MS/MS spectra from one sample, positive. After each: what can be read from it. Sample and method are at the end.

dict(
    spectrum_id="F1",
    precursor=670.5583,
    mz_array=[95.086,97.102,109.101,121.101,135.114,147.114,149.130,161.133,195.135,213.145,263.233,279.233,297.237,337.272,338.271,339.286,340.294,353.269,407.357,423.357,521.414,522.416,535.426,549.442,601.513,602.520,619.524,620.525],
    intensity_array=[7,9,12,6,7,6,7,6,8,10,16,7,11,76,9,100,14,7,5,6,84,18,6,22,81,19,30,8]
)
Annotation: Tentative composition C39H76NO7+. RT 17.4 min.

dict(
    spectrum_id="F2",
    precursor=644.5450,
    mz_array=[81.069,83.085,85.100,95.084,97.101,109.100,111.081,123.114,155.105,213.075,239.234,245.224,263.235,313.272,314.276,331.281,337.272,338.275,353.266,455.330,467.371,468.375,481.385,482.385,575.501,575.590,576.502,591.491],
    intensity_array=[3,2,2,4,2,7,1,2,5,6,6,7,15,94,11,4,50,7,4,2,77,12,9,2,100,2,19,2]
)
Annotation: Tentative composition C37H74NO7+. RT 17.4 min.

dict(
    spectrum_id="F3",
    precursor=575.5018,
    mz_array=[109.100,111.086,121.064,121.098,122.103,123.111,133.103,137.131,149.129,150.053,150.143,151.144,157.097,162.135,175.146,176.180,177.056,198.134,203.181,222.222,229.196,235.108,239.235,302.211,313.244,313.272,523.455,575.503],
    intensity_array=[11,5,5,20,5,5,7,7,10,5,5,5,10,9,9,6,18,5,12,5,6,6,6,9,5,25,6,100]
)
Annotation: Low-mass fragments fit 137.131 C10H17+, 121.064 C8H9O+, 109.100 C8H13+. RT 17.4 min.

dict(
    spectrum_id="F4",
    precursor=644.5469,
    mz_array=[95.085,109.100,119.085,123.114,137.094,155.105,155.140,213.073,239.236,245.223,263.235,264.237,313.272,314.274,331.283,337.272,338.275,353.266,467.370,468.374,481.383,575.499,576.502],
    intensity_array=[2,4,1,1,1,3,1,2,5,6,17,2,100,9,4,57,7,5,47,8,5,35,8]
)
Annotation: Tentative composition C37H74NO7+. RT 17.4 min.
Fragment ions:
  353.266 C21H37O4+
  337.272 C21H37O3+
  313.272 C19H37O3+
  263.235 C18H31O+
  239.236 C16H31O+
  109.100 C8H13+

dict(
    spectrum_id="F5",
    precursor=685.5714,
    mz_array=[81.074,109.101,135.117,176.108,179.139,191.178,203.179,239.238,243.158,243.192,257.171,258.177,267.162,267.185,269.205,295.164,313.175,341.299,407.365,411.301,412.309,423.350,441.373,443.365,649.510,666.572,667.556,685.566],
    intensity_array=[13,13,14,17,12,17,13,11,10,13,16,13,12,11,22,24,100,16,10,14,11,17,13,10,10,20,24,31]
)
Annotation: Tentative composition C39H77N2O7+. Another ion of the same compound would help confirm this. RT 17.5 min.

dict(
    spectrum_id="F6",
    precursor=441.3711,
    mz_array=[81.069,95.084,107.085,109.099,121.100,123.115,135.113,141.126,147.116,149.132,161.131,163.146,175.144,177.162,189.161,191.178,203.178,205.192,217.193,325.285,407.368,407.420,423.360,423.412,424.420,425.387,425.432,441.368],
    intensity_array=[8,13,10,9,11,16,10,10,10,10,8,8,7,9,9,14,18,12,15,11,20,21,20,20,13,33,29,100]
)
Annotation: Ion formula C30H49O2+; adduct and structure open. RT 17.5 min.

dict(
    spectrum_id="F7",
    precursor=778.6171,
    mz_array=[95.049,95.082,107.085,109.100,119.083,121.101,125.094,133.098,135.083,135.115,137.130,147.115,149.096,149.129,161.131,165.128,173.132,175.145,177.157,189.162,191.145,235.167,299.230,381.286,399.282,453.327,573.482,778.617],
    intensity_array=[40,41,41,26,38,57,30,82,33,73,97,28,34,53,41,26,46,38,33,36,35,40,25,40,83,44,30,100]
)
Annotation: Low-mass fragments fit 173.132 C13H17+, 161.131 C12H17+, 109.100 C8H13+, 107.085 C8H11+, 95.049 C6H7O+. RT 17.5 min.

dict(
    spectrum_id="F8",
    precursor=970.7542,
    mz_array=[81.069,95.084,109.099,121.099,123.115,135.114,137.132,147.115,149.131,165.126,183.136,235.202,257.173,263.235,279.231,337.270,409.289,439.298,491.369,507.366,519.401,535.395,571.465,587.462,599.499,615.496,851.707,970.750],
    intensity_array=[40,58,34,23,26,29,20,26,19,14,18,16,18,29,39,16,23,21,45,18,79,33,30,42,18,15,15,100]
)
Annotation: Low-mass fragments fit 137.132 C10H17+, 95.084 C7H11+, 81.069 C6H9+. RT 17.6 min.

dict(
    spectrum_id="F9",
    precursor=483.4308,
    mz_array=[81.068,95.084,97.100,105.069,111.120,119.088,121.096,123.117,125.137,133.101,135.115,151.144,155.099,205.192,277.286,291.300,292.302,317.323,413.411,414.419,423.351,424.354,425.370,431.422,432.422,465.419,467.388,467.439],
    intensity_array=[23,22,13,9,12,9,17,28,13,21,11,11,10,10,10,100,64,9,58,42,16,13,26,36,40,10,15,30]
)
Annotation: Mass differences fit H2O to 465.419. Low-mass fragments fit 135.115 C10H15+, 133.101 C10H13+, 123.117 C9H15+, 105.069 C8H9+. RT 17.6 min.

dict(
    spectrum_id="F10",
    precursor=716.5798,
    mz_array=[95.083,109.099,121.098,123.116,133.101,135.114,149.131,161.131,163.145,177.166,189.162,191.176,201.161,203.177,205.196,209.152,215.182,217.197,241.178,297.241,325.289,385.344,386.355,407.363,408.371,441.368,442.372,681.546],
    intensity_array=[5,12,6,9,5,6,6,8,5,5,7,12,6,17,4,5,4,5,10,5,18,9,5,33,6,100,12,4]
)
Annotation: Tentative composition C44H78NO6+. Some main peaks are unassigned, so the spectrum may be mixed. RT 17.6 min.

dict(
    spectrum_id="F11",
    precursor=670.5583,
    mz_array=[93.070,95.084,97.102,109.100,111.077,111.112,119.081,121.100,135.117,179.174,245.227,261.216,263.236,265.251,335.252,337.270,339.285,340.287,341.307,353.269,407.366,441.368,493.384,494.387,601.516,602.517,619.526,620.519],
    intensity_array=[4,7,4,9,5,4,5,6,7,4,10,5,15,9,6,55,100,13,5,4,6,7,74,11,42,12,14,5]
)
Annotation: Ion formula C39H76NO7+; adduct and structure open. A better scan would help confirm this. Some main peaks are unassigned, so the spectrum may be mixed. RT 17.7 min.

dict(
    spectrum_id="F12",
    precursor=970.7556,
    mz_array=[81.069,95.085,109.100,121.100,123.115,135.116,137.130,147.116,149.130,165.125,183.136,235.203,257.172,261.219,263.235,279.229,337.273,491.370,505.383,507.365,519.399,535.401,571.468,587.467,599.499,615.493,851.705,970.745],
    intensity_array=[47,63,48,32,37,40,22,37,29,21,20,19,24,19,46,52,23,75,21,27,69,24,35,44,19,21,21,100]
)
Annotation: Low-mass fragments fit 147.116 C11H15+, 135.116 C10H15+, 95.085 C7H11+, 81.069 C6H9+. RT 17.7 min.

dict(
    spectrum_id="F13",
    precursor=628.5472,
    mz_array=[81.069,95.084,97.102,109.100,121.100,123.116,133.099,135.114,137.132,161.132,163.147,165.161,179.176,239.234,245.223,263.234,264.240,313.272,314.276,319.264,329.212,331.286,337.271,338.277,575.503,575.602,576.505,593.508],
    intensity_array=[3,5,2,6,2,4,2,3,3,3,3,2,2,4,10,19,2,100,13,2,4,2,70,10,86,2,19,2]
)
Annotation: Tentative composition C37H74NO6+. RT 17.7 min.
Fragment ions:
  337.271 C21H37O3+
  313.272 C19H37O3+
  109.100 C8H13+

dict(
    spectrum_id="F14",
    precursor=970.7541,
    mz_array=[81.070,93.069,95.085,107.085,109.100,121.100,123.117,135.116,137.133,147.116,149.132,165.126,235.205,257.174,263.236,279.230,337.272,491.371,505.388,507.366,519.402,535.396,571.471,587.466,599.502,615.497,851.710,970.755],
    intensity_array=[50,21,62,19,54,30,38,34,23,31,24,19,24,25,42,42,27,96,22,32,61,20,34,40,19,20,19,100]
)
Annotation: Low-mass fragments fit 165.126 C11H17O+, 147.116 C11H15+, 135.116 C10H15+, 109.100 C8H13+, 107.085 C8H11+, 95.085 C7H11+, 93.069 C7H9+. RT 17.7 min.

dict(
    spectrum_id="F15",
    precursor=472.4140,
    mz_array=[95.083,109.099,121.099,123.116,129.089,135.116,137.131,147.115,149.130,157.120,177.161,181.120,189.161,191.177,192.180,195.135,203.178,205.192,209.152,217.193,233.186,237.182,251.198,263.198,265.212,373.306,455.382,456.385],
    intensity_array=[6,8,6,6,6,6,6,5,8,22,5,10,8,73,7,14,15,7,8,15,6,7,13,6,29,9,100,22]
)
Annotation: Low-mass fragments fit 137.131 C10H17+, 135.116 C10H15+, 123.116 C9H15+. RT 17.7 min.

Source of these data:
Organism: Euphorbia abdelkuri
Mass spectrometer: maXis
Preparation in this study: Frozen whole plants ground, extracted with ethyl acetate then acetonitrile under sonication, redissolved at 10 mg/ml in methanol/acetonitrile 3:7 with ammonium formate; qTOF maXis II, ESI positive, reverse phase C18.
Sample metadata: material: whole plant, pooled specimens; extract: ethyl acetate then acetonitrile; method: LC-MS/MS reverse phase C18, ESI positive, qTOF maXis II; setting: botanical garden greenhouse
Project: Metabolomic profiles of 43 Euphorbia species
Tags: Euphorbia, LC-MS
